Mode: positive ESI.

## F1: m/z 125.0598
55.0185 [8.0] [C3H3O+ loss of C4H6O];
55.0548 [14.7] [C4H7+ loss of C3H2O2];
65.0391 [7.1] [C5H5+ loss of C2H4O2];
67.0547 [7.1] [C5H7+ loss of C2H2O2];
69.0340 [9.1] [C4H5O+ loss of C3H4O];
69.0703 [13.9] [C5H9+ loss of C2O2];
79.0182 [16.6] [C5H3O+ loss of C2H6O];
79.0546 [44.0] [C6H7+ loss of CH2O2];
81.0702 [20.1] [C6H9+ loss of CO2];
83.0495 [11.5] [C5H7O+ loss of C2H2O];
84.9600 [30.8];
95.0493 [4.8] [C6H7O+ loss of CH2O];
97.0287 [8.9] [C5H5O2+ loss of C2H4];
97.0650 [17.5] [C6H9O+ loss of CO];
97.1015 [7.1];
102.9705 [9.1];
107.0493 [4.5] [C7H7O+ loss of H2O];
107.0858 [5.7];
110.0365 [14.6] [C6H6O2+•];
111.0444 [17.2] [C6H7O2+ loss of CH2];
120.9811 [4.9];
125.0600 [100.0] [C7H9O2+ precursor]
Result: C7H9O2+; most likely C7H8O2 as [M+H]+. No structure assigned. Estimated probability 0.74. Elutes at 2.1 min.
Chance of each structure for C7H8O2 [M+H]+: Methylhydroquinone, Cc1cc(O)ccc1O (5%) | Gastrodigenin, OCc1ccc(O)cc1 (4%) | 3-hydroxybenzyl alcohol, OCc1cccc(O)c1 (4%) | not listed (87%)

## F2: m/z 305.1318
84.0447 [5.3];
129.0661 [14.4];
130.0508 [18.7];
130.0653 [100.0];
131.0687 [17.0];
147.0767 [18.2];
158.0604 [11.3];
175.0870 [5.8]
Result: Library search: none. Tentative formulas, best first: C16H21N2O2S+ (score 0.15, explains 68%). Low-mass fragments fit 147.0767 C5H11N2O3+, 130.0653 C9H8N+, 129.0661 C5H9N2O2+, 84.0447 C4H6NO+. Possible markers: 130.0653 (indole methylene). Elutes at 2.1 min.

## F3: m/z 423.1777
85.0286 [4.2] [C4H5O2+];
86.0602 [36.5] [C4H8NO+];
86.0966 [6.5] [C5H12N+];
98.0602 [7.7] [C5H8NO+];
115.0867 [23.0] [C5H11N2O+];
120.0809 [10.1] [C8H10N+];
125.0711 [4.1] [C6H9N2O+];
133.1014 [6.2] [C10H13+];
145.0497 [45.5] [C6H9O4+];
147.1170 [5.2] [C11H15+];
175.1120 [6.1] [C12H15O+];
180.0656 [7.3] [C9H10NO3+];
193.1225 [13.6] [C12H17O2+];
198.0762 [10.5] [C9H12NO4+];
205.0531 [23.6] [C8H13O4S+];
211.1331 [6.5] [C12H19O3+];
223.1080 [4.3] [C11H15N2O3+];
257.0955 [12.5] [C11H17N2O3S+];
275.1059 [5.1] [C11H19N2O4S+];
293.1163 [100.0] [C11H21N2O5S+];
294.1195 [6.0];
405.1694 [33.3] [C17H29N2O7S+ loss of H2O]
Result: [M+H]+ of C17H30N2O8S; best candidate, uncertain: CC(C)(CO)C(O)C(=O)NCCC(=O)NCCSC(=O)CC(O)CCC(=O)O. Estimated probability 0.65. Elutes at 2.0 min.
Chance of each structure for C17H30N2O8S [M+H]+: CC(C)(CO)C(O)C(=O)NCCC(=O)NCCSC(=O)CC(O)CCC(=O)O (65%) | not listed (35%)

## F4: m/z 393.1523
149.0746 [7.4];
204.0883 [8.4] [C9H10N5O+];
216.0884 [100.0] [C10H10N5O+];
217.0918 [4.4];
230.1038 [8.7];
240.0882 [31.5];
246.0985 [6.9];
258.0985 [4.0];
268.0830 [5.6];
272.1137 [5.7];
300.1088 [90.8] [C14H14N5O3+ loss of C2H7NO3];
301.1117 [5.6];
343.1157 [4.0] [C15H15N6O4+ loss of CH6O2];
361.1260 [6.2] [C15H17N6O5+ loss of CH4O];
375.1412 [5.0] [C16H19N6O5+ loss of H2O];
393.1521 [29.2] [C16H21N6O6+ precursor]
Result: [M+H]+ of C16H20N6O6; best candidate, uncertain: COC(=O)NC(C(=O)OC)C(O)Cc1c(C)nc2n(C)c3nc[nH]c3c(=O)n12. Estimated probability 0.67. Elutes at 2.0 min.
Chance of each structure for C16H20N6O6 [M+H]+: COC(=O)NC(C(=O)OC)C(O)Cc1c(C)nc2n(C)c3nc[nH]c3c(=O)n12 (67%) | COC(=O)NC(CC(O)c1c(C)nc2n(C)c3nc[nH]c3c(=O)n12)C(=O)OC (in silico) (3%) | not listed (30%)

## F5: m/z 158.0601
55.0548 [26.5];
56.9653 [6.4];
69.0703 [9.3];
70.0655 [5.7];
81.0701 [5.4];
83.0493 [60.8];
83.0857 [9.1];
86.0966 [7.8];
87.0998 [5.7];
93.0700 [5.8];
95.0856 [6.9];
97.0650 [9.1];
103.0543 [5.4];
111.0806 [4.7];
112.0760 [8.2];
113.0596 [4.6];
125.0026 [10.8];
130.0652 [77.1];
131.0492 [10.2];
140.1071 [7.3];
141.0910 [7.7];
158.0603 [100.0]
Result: Ion formula probably C10H8NO+. Elutes at 2.0 min.

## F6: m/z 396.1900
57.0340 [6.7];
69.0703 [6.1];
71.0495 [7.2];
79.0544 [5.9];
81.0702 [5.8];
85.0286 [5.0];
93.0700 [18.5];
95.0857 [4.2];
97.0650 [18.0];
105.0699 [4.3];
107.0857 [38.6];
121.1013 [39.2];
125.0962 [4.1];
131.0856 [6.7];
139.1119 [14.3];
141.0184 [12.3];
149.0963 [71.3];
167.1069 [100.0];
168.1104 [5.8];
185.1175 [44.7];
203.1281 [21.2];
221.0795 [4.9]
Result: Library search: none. No confident formula. Low-mass fragments fit 149.0963 C10H13O+, 131.0856 C10H11+, 121.1013 C9H13+, 107.0857 C8H11+, 97.0650 C6H9O+, 93.0700 C7H9+, 85.0286 C4H5O2+, 81.0702 C6H9+, 79.0544 C6H7+, 71.0495 C4H7O+, 69.0703 C5H9+, 57.0340 C3H5O+. Elutes at 2.0 min.

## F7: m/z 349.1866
60.0813 [4.8];
81.0702 [48.0] [C6H9+];
85.0287 [23.3] [C4H5O2+];
93.0701 [4.0] [C7H9+];
95.0857 [14.0] [C7H11+];
109.1014 [6.3] [C8H13+];
137.1327 [100.0] [C10H17+];
141.0184 [5.9] [C6H5O4+];
146.0603 [11.4];
174.0553 [29.7];
231.0691 [5.0];
349.1842 [4.7] [C16H29O8+ precursor]
Result: Ion formula probably C16H29O8+. Estimated probability 0.80. Elutes at 2.2 min.

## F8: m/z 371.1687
81.0702 [12.5] [C6H9+];
135.0442 [4.2] [C8H7O2+];
137.1327 [17.3] [C10H17+];
195.0996 [4.9] [C9H16NaO3+];
195.1359 [100.0] [C10H20NaO2+];
196.1393 [4.2];
199.0216 [14.1] [C6H8NaO6+];
217.0324 [24.5] [C6H10NaO7+];
371.1686 [17.0] [C16H28NaO8+ precursor]
Result: Ion formula probably C16H28NaO8+. Estimated probability 0.71. Elutes at 2.1 min.

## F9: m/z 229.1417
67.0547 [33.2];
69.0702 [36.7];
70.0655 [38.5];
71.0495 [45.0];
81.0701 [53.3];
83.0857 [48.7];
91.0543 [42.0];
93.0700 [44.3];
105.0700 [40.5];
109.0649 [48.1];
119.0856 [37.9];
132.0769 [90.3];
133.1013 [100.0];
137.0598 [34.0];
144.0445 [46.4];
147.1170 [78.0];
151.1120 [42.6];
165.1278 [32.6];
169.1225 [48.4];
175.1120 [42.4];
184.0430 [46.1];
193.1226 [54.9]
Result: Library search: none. No confident formula. Low-mass fragments fit 109.0649 C7H9O+, 93.0700 C7H9+, 83.0857 C6H11+, 70.0655 C4H8N+. Possible markers: 70.0655 (proline immonium). Elutes at 2.1 min.

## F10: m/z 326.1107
60.0813 [5.9] [C3H10N+];
84.0811 [3.2] [C5H10N+];
85.0286 [33.1] [C4H5O2+];
119.0857 [2.0] [C9H11+];
122.0601 [8.6] [C7H8NO+];
123.0530 [14.7] [C4H8N2NaO+];
137.0598 [3.2] [C8H9O2+];
144.1019 [2.0] [C7H14NO2+];
151.0480 [9.2] [C5H8N2NaO2+];
152.0320 [12.0] [C5H7NNaO3+];
157.0498 [7.5] [C7H9O4+];
165.0910 [2.0] [C10H13O2+];
169.0586 [9.6] [C5H10N2NaO3+];
182.0497 [3.3];
182.0812 [3.2] [C9H12NO3+];
191.0818 [3.3] [C10H11N2O2+];
198.0527 [8.2] [C10H9NNaO2+];
208.0290 [4.1];
266.1021 [3.7] [C14H15N2NaO2+•];
281.0893 [9.2] [C14H14N2NaO3+ loss of CH3NO];
309.0841 [21.1] [C15H14N2NaO4+ loss of NH3];
326.1112 [100.0] [C15H17N3NaO4+ precursor]
Result: Tentatively indol-3-ylacetylglutamine, NC(=O)CCC(NC(=O)Cc1c[nH]c2ccccc12)C(=O)O or a related isomer (C15H17N3O4, [M+Na]+). Likely class: Carboxylic acids and derivatives. Estimated probability 0.50. Elutes at 2.0 min.
Chance of each structure for C15H17N3O4 [M+Na]+: indol-3-ylacetylglutamine, NC(=O)CCC(NC(=O)Cc1c[nH]c2ccccc12)C(=O)O (39%) | not listed (61%)

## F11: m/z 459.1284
182.0497 [61.8] [C6H8N5S+];
208.0290 [100.0] [C7H6N5OS+];
327.0870 [52.0] [C11H15N6O4S+]
Result: Likely CSc1nc(NC(=O)NC(C(=O)O)C(C)O)c2ncn(C3OC(CO)C(O)C3O)c2n1 (C16H22N6O8S, [M+H]+). Estimated probability 0.74. Elutes at 2.0 min.
Chance of each structure for C16H22N6O8S [M+H]+: CSc1nc(NC(=O)NC(C(=O)O)C(C)O)c2ncn(C3OC(CO)C(O)C3O)c2n1 (74%) | not listed (26%)

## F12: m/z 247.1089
60.0450 [9.8] [C2H6NO+];
71.0496 [8.1] [C4H7O+];
81.0702 [7.9] [C6H9+];
83.0858 [10.7] [C6H11+];
84.0446 [51.4] [C4H6NO+];
91.0544 [100.0] [C7H7+];
93.0700 [7.8] [C7H9+];
95.0857 [7.8] [C7H11+];
119.0857 [6.7] [C9H11+];
129.0659 [67.1] [C5H9N2O2+];
130.0501 [10.6] [C5H8NO3+];
133.1013 [18.9] [C10H13+];
136.0759 [41.7] [C8H10NO+];
137.0963 [6.5] [C9H13O+];
147.1170 [9.3] [C11H15+ loss of C2N2O3];
151.1120 [8.8] [C10H15O+ loss of C3N2O2];
169.1226 [15.5];
175.1119 [7.8] [C12H15O+ loss of CN2O2];
193.1226 [9.4];
211.1331 [11.4];
229.1438 [8.5];
230.1752 [6.9]
Result: C13H15N2O3+; most likely C13H14N2O3 as [M+H]+. No structure assigned. Estimated probability 0.82. Elutes at 2.2 min.

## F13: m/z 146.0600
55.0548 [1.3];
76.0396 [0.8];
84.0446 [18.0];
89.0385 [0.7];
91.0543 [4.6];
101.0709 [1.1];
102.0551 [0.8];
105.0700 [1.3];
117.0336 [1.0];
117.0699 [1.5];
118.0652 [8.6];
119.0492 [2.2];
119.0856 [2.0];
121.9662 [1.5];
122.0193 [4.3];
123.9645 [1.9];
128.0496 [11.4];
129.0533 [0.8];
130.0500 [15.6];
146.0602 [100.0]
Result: The ion is C9H8NO+. Elutes at 2.0 min.

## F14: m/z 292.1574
60.0813 [17.9] [C3H10N+];
75.0266 [34.7] [C3H7S+];
85.0286 [32.5] [C4H5O2+];
89.0421 [100.0] [C4H9S+];
103.0577 [34.2] [C5H11S+];
130.0863 [7.0] [C6H12NO2+];
131.0526 [15.8] [C6H11OS+];
144.1021 [4.4] [C7H14NO2+];
185.0811 [4.9] [C9H13O4+];
233.0844 [14.9] [C10H17O4S+ loss of C3H9N];
292.1574 [94.9] [C13H26NO4S+ precursor]
Result: Ion formula probably C13H26NO4S+. A better scan would help confirm this. Estimated probability 0.76. Elutes at 2.0 min.

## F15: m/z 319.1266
60.0813 [14.6] [C3H10N+];
69.0703 [10.8] [C5H9+];
77.0059 [12.1];
85.0286 [100.0] [C4H5O2+];
86.0319 [6.2];
94.0322 [14.0];
111.1169 [12.2] [C8H15+];
139.1119 [22.0] [C9H15O+];
144.0446 [4.2] [C9H6NO+];
171.0655 [5.5] [C8H11O4+];
231.1109 [9.4] [C11H16N2NaO2+ loss of C3H4O3];
232.0942 [5.1] [C11H15NNaO3+ loss of C3H5NO2];
241.1436 [25.8];
242.1469 [5.9];
257.1259 [5.0] [C13H18N2NaO2+ loss of CH2O3];
301.1155 [28.7] [C14H18N2NaO4+ loss of H2O];
319.1265 [78.2] [C14H20N2NaO5+ precursor]
Result: C14H20N2NaO5+; most likely C14H20N2O5 as [M+Na]+. No structure assigned. A better scan would help confirm this. Estimated probability 0.80. Elutes at 2.1 min.
Chance of each structure for C14H20N2O5 [M+Na]+: CC(=O)NC(CCCCn1c(C=O)ccc1CO)C(=O)O (in silico) (11%) | CC=CC1CC(C(=O)O)N2C(=O)CC(O)C(NC(C)=O)C12 (8%) | not listed (81%)

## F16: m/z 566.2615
70.0655 [61.3] [C4H8N+];
116.0707 [72.2] [C5H10NO2+];
120.0809 [43.2] [C8H10N+];
130.0651 [8.4] [C9H8N+];
263.1389 [100.0] [C14H19N2O3+];
264.1424 [5.3]
Result: Ion formula probably C29H36N5O7+. Estimated probability 0.77. Elutes at 2.0 min.

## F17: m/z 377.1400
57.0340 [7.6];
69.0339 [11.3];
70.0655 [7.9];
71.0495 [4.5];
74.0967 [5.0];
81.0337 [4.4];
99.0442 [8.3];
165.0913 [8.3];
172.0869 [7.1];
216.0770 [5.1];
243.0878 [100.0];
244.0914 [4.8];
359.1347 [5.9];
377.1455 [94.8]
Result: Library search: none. Tentative formulas, best first: C16H21N6O3S+ (score 0.13, explains 92%). Low-mass fragments fit 172.0869 C10H10N3+, 99.0442 C5H7O2+, 70.0655 C4H8N+, 69.0339 C4H5O+, 57.0340 C3H5O+. Elutes at 2.0 min.

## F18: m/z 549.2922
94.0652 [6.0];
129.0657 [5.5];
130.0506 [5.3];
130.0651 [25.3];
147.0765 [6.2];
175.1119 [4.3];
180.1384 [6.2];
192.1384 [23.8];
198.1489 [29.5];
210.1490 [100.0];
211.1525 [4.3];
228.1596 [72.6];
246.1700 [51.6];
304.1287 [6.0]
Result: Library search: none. Tentative formulas, best first: C27H41N4O8+ (score 0.15, explains 97%). Low-mass fragments fit 147.0765 C5H11N2O3+, 130.0651 C9H8N+, 130.0506 C5H8NO3+, 129.0657 C5H9N2O2+, 94.0652 C6H8N+. Possible markers: 130.0651 (indole methylene). Elutes at 2.0 min.

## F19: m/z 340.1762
60.0814 [11.3] [C3H10N+];
85.0287 [100.0] [C4H5O2+];
105.0701 [14.3] [C8H9+];
119.0494 [4.4] [C8H7O+];
133.0650 [32.3] [C9H9O+];
141.0185 [5.6] [C6H5O4+];
144.1022 [4.6] [C7H14NO2+];
151.0757 [8.3] [C9H11O2+];
161.0601 [14.2] [C10H9O2+];
164.0710 [41.5] [C9H10NO2+];
179.0706 [5.4] [C10H11O3+];
235.0969 [6.4] [C13H15O4+];
281.1021 [6.5] [C14H17O6+ loss of C3H9N];
340.1763 [44.8] [C17H26NO6+ precursor]
Result: A weak lead: CAR 10:4;O2, C17H25NO6, [M+H]+. Estimated probability 0.53. Elutes at 2.1 min.

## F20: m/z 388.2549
89.0598 [100.0] [C4H9O2+];
133.0861 [63.9] [C6H13O3+];
177.0549 [11.9] [C10H9O3+];
177.1124 [17.0] [C8H17O4+];
178.0496 [8.8];
195.0653 [4.6] [C10H11O4+];
211.1322 [4.4] [C12H19O3+];
371.2280 [17.8] [C16H35O9+ loss of NH3]
Result: Likely Octaethylene glycol, OCCOCCOCCOCCOCCOCCOCCOCCO (C16H34O9, [M+NH4]+). Estimated probability 0.72. Elutes at 2.0 min.
Chance of each structure for C16H34O9 [M+NH4]+: Octaethylene glycol, OCCOCCOCCOCCOCCOCCOCCOCCO (72%) | not listed (28%)

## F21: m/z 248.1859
60.0449 [87.0] [C2H6NO+];
67.0547 [14.0] [C5H7+];
70.0655 [12.7] [C4H8N+];
81.0702 [23.0] [C6H9+];
83.0858 [14.0] [C6H11+];
84.0447 [72.3] [C4H6NO+];
91.0544 [95.7] [C7H7+];
92.0577 [14.4];
93.0701 [15.3] [C7H9+];
95.0857 [16.7] [C7H11+];
102.0551 [24.9] [C4H8NO2+];
107.0857 [12.0] [C8H11+];
129.0659 [53.4];
130.0501 [36.1] [C5H8NO3+];
133.1014 [17.1] [C10H13+];
136.0759 [35.4] [C8H10NO+];
169.1227 [12.8] [C10H17O2+ loss of C2H9NO2];
182.1542 [15.7] [C11H20NO+ loss of CH6O3];
194.1542 [46.5] [C12H20NO+ loss of 3 H2O];
212.1649 [42.1] [C12H22NO2+ loss of 2 H2O];
230.1754 [65.3] [C12H24NO3+ loss of H2O];
248.1859 [100.0] [C12H26NO4+ precursor]
Result: A weak lead: SPB 12:1;O4, C12H25NO4, [M+H]+. Estimated probability 0.56. Elutes at 2.2 min.

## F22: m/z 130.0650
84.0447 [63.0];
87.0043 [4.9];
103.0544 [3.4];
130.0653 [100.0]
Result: The ion is C9H8N+. This ion alone may not settle the call. Elutes at 2.1 min.

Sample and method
Species: Homo sapiens
Mass spectrometer: Q Exactive
Preparation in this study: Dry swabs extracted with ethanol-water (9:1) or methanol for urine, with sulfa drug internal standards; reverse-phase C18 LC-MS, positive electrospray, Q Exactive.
Extract: methanol
Method: C18 positive ESI, Q Exactive
Material: urine
Clinical group: healthy
Title: Amerindians UrbanizationGradient
Accession: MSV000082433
